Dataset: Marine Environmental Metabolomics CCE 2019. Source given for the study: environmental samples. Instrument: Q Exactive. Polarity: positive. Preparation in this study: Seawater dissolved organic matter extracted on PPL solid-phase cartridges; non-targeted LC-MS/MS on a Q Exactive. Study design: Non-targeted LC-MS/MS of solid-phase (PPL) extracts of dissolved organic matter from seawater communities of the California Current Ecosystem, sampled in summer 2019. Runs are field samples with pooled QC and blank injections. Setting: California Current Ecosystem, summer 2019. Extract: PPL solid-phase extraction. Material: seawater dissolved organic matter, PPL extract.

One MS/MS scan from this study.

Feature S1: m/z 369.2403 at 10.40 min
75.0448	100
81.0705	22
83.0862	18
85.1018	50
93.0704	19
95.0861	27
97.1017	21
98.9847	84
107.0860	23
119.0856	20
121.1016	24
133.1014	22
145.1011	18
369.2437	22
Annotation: Ion C22H34NaO3+, likely [M+Na]+ of C22H34O3; structure open. This ion alone may not settle the call. Estimated probability 0.74.
Assigned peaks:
- 369.2437 C22H34NaO3+ (precursor)
- 121.1016 C9H13+
- 119.0856 C9H11+
- 107.0860 C8H11+
- 97.1017 C7H13+
- 95.0861 C7H11+
- 93.0704 C7H9+
- 85.1018 C6H13+
- 83.0862 C6H11+
- 81.0705 C6H9+
- 75.0448 C3H7O2+
